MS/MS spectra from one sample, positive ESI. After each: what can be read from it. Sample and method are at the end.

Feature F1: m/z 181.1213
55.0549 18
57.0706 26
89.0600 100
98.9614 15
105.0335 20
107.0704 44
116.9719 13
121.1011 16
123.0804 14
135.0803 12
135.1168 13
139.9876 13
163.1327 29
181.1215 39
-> C11H17O2+; most likely C11H16O2 as [M+H]+. No structure assigned. Confidence 0.81. Retention 514 s.
Peak formulas, by exact mass: m/z 55.0549 C4H7+; m/z 57.0706 C4H9+; m/z 121.1011 C9H13+ (C2H4O2 lost); m/z 123.0804 C8H11O+ (C3H6O lost); m/z 135.0803 C9H11O+ (C2H6O lost); m/z 135.1168 C10H15+ (CH2O2 lost); m/z 181.1215 C11H17O2+ precursor
Structure candidates for C11H16O2 [M+H]+, most likely first: Dihydroactinidiolide, CC1(C)CCCC2(C)OC(=O)C=C12 0.06; CC1=C(C)C2(C)CC(=O)OC2(C)C1 0.05; other 0.89

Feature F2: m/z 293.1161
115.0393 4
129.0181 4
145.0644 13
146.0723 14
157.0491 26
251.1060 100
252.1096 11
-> Best ion formula, uncertain: C19H17O3+. This scan alone may not settle the call. Confidence 0.84. Retention 515 s.
Peak formulas, by exact mass: m/z 115.0393 C5H7O3+; m/z 145.0644 C10H9O+; m/z 146.0723 C10H10O+•; m/z 251.1060 C17H15O2+ (C2H2O lost)

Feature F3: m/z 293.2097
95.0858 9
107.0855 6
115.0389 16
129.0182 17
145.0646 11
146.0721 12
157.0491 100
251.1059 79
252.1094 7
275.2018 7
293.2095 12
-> Best ion formula, uncertain: C18H29O3+. This scan alone may not settle the call. Some main peaks are unassigned, so the spectrum may be mixed. Retention 519 s.

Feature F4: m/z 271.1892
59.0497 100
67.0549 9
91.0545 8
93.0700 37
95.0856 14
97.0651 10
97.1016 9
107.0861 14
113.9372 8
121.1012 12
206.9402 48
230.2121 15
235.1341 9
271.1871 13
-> Best ion formula, uncertain: C15H27O4+. Confidence 0.87. Retention 517 s.
Peak formulas, by exact mass: m/z 59.0497 C3H7O+; m/z 67.0549 C5H7+; m/z 91.0545 C7H7+; m/z 93.0700 C7H9+; m/z 95.0856 C7H11+; m/z 97.0651 C6H9O+; m/z 97.1016 C7H13+; m/z 107.0861 C8H11+; m/z 121.1012 C9H13+; m/z 271.1871 C15H27O4+ precursor

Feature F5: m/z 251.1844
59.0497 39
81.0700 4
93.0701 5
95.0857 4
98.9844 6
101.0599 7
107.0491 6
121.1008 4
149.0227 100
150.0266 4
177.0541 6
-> Best ion formula, uncertain: C12H27O5+. This spectrum alone may not be enough to confirm it. Some main peaks are unassigned, so the spectrum may be mixed. Retention 518 s.

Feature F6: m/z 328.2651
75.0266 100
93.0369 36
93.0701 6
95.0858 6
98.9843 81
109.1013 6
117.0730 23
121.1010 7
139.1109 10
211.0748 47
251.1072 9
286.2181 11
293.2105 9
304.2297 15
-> Mass differences fit C3H6 to 286.2181. By mass alone: 121.1010 C9H13+, 109.1013 C8H13+, 95.0858 C7H11+, 93.0701 C7H9+. No confident formula. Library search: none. Retention 514 s.

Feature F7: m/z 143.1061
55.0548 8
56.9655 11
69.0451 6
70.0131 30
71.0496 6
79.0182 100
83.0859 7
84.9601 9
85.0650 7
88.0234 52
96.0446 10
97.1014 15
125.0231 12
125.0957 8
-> C8H15O2+; most likely C8H14O2 as [M+H]+. No structure assigned. Some main peaks are unassigned, so the spectrum may be mixed. Retention 518 s.

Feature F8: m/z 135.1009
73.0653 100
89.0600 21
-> [M+H]+ of C6H14O3, probably 2-(2-Ethoxyethoxy)ethanol, CCOCCOCCO. Likely class: Organooxygen compounds. Confidence 0.80. Retention 515 s.
Peak formulas, by exact mass: m/z 73.0653 C4H9O+ (*CCOCC); m/z 89.0600 C4H9O2+ (C2H6O lost)
Structure candidates for C6H14O3 [M+H]+, most likely first: 2-(2-Ethoxyethoxy)ethanol, CCOCCOCCO 0.80; other 0.20

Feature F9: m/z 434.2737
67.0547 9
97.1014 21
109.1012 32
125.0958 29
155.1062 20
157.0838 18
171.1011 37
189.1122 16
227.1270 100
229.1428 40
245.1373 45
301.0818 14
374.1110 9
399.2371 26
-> Best ion formula, uncertain: C21H40NO8+. Retention 520 s.
Peak formulas, by exact mass: m/z 67.0547 C5H7+; m/z 97.1014 C7H13+; m/z 109.1012 C8H13+; m/z 125.0958 C8H13O+; m/z 155.1062 C9H15O2+; m/z 171.1011 C9H15O3+; m/z 189.1122 C9H17O4+; m/z 227.1270 C12H19O4+; m/z 229.1428 C12H21O4+; m/z 245.1373 C12H21O5+; m/z 399.2371 C21H35O7+ (H2O + NH3 lost)

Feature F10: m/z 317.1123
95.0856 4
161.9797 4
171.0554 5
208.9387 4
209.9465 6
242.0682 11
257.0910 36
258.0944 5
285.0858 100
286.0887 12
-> Best ion formula, uncertain: C16H17N2O5+. Confidence 0.51. Retention 517 s.
Peak formulas, by exact mass: m/z 95.0856 C7H11+; m/z 171.0554 C10H7N2O+; m/z 242.0682 C13H10N2O3+•; m/z 257.0910 C14H13N2O3+ (C2H4O2 lost); m/z 285.0858 C15H13N2O4+ (CH4O lost)

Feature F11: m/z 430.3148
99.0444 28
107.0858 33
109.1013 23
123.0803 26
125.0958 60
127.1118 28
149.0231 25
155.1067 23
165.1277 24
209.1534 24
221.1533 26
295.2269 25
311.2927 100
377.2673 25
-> Best ion formula, uncertain: C23H44NO6+. Confidence 0.59. Retention 513 s.
Peak formulas, by exact mass: m/z 99.0444 C5H7O2+; m/z 107.0858 C8H11+; m/z 109.1013 C8H13+; m/z 123.0803 C8H11O+; m/z 125.0958 C8H13O+; m/z 127.1118 C8H15O+; m/z 149.0231 C8H5O3+; m/z 155.1067 C9H15O2+; m/z 165.1277 C11H17O+; m/z 209.1534 C13H21O2+; m/z 221.1533 C14H21O2+; m/z 295.2269 C18H31O3+; m/z 311.2927 C20H39O2+; m/z 377.2673 C23H37O4+ (2 H2O + NH3 lost)

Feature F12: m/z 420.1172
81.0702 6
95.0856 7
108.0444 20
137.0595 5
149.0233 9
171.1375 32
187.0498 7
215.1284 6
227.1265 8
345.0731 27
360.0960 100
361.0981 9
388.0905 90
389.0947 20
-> C22H18N3O6+; most likely C22H17N3O6 as [M+H]+. No structure assigned. Confidence 0.77. Retention 520 s.
Peak formulas, by exact mass: m/z 81.0702 C6H9+; m/z 108.0444 C6H6NO+; m/z 137.0595 C8H9O2+; m/z 149.0233 C8H5O3+; m/z 187.0498 C10H7N2O2+; m/z 360.0960 C20H14N3O4+ (C2H4O2 lost); m/z 388.0905 C21H14N3O5+ (CH4O lost)
Structure candidates for C22H17N3O6 [M+H]+, most likely first: COC(=O)C1=C(C(=O)OC)N(c2ccc(-c3nc4ncccc4o3)c(O)c2)C=CC=C1 0.07; COC(=O)C1=C(C(=O)OC)N(c2ccc(-c3nnc(-c4ccco4)o3)cc2)C=CC=C1 0.04; other 0.89

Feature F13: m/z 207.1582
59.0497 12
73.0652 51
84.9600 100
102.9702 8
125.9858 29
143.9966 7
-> C10H23O4+; most likely C10H22O4 as [M+H]+. No structure assigned. Some main peaks are unassigned, so the spectrum may be mixed. Retention 516 s.

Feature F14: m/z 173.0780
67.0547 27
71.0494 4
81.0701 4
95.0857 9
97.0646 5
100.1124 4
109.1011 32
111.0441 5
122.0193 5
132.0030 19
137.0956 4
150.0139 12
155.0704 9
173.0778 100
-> Best ion formula, uncertain: C6H14NaO4+. Retention 518 s.

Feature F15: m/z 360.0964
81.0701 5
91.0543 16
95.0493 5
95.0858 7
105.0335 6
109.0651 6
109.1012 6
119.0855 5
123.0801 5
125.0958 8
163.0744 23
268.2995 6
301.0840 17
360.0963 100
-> Best ion formula, uncertain: C20H14N3O4+. This ion alone may not settle the call. Retention 520 s.

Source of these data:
Organisms in the study include: Bacteria, Fungi
Acquired on: Q Exactive Plus
Run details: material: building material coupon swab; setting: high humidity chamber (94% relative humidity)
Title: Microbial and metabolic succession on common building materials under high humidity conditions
